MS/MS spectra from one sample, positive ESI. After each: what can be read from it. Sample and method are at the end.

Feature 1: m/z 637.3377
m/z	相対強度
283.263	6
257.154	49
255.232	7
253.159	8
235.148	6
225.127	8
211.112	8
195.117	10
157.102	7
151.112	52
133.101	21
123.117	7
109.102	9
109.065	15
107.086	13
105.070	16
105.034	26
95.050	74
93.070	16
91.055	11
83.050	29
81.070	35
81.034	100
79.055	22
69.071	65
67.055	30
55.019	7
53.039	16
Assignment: By mass alone: 157.102 C12H13+, 109.102 C8H13+, 109.065 C7H9O+, 107.086 C8H11+, 105.070 C8H9+, 95.050 C6H7O+, 93.070 C7H9+, 91.055 C7H7+, 83.050 C5H7O+, 81.070 C6H9+, 81.034 C5H5O+, 79.055 C6H7+, 69.071 C5H9+, 67.055 C5H7+, 55.019 C3H3O+, 53.039 C4H5+. No formula scored well. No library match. Elutes at 462 s.

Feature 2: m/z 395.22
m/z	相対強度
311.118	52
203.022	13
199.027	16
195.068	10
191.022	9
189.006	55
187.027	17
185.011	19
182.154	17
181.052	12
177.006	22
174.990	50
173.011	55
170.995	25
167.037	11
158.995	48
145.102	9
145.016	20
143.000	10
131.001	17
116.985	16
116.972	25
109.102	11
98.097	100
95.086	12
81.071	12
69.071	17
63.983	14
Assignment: By mass alone: 145.102 C11H13+, 109.102 C8H13+, 98.097 C6H12N+, 95.086 C7H11+, 81.071 C6H9+, 69.071 C5H9+. No formula scored well. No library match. Elutes at 464 s.

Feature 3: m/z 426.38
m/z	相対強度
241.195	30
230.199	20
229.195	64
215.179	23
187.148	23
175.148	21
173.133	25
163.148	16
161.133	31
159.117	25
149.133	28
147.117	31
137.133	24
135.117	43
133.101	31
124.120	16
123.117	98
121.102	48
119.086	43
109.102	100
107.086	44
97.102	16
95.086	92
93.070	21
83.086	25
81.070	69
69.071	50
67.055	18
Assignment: By mass alone: 173.133 C13H17+, 163.148 C12H19+, 161.133 C12H17+, 159.117 C12H15+, 149.133 C11H17+, 137.133 C10H17+, 119.086 C9H11+, 109.102 C8H13+, 107.086 C8H11+, 97.102 C7H13+, 95.086 C7H11+, 93.070 C7H9+, 83.086 C6H11+, 81.070 C6H9+, 69.071 C5H9+, 67.055 C5H7+. No formula scored well. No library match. Elutes at 463 s.

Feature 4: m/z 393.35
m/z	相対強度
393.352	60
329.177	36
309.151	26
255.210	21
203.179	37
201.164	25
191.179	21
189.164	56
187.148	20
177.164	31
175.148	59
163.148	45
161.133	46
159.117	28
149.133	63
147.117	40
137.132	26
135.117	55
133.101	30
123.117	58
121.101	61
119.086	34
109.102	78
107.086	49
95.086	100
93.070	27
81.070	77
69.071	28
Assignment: By mass alone: 163.148 C12H19+, 161.133 C12H17+, 159.117 C12H15+, 149.133 C11H17+, 137.132 C10H17+, 119.086 C9H11+, 109.102 C8H13+, 107.086 C8H11+, 95.086 C7H11+, 93.070 C7H9+, 81.070 C6H9+, 69.071 C5H9+. No formula scored well. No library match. Elutes at 462 s.

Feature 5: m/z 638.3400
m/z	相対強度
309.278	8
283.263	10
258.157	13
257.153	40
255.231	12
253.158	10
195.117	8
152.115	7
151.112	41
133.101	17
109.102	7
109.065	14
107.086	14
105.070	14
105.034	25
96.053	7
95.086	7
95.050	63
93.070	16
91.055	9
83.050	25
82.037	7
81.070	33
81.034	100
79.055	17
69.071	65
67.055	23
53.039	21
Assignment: Composition C37H49O9+; not identified further. Class: Prenol lipids. What was isolated is the M+1 isotope of that ion. (p = 0.93). Elutes at 462 s.

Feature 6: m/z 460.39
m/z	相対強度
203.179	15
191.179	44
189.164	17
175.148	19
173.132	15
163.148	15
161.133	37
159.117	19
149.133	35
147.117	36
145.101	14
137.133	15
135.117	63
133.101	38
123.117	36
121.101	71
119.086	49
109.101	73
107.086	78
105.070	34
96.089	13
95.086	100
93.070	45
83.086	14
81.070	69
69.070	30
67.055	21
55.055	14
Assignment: By mass alone: 173.132 C13H17+, 163.148 C12H19+, 161.133 C12H17+, 159.117 C12H15+, 149.133 C11H17+, 145.101 C11H13+, 137.133 C10H17+, 119.086 C9H11+, 109.101 C8H13+, 107.086 C8H11+, 105.070 C8H9+, 95.086 C7H11+, 93.070 C7H9+, 83.086 C6H11+, 81.070 C6H9+, 69.070 C5H9+, 67.055 C5H7+, 55.055 C4H7+. No formula scored well. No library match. Elutes at 461 s.

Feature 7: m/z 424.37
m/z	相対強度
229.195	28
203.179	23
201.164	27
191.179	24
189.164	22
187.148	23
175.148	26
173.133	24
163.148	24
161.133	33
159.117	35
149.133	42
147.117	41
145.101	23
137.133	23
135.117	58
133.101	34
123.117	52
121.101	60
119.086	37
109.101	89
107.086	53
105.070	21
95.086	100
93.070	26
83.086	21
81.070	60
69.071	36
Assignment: By mass alone: 173.133 C13H17+, 163.148 C12H19+, 161.133 C12H17+, 159.117 C12H15+, 149.133 C11H17+, 145.101 C11H13+, 137.133 C10H17+, 119.086 C9H11+, 109.101 C8H13+, 107.086 C8H11+, 105.070 C8H9+, 95.086 C7H11+, 93.070 C7H9+, 83.086 C6H11+, 81.070 C6H9+, 69.071 C5H9+. No formula scored well. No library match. Elutes at 461 s.

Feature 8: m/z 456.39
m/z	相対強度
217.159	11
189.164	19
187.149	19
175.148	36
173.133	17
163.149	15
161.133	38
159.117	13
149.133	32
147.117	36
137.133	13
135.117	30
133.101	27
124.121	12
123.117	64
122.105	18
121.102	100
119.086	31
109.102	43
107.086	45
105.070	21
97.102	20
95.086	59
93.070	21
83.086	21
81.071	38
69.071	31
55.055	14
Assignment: Ion formula probably C31H51O2+. What was isolated is the M+1 isotope of that ion. (p = 0.55). Elutes at 464 s.

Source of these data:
Organism or sample type: Euphorbiaceae
Mass spectrometer: Q-Exactive Plus
Study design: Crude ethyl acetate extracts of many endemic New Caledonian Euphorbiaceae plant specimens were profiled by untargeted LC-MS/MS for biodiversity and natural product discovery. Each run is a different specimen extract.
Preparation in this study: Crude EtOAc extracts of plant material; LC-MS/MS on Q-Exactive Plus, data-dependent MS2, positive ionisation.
Extract: ethyl acetate
Method: Q-Exactive Plus, ddMS2, positive mode
Material: plant crude extract
Setting: New Caledonia
Study: New Caledonian Euphorbiaceae part2
MassIVE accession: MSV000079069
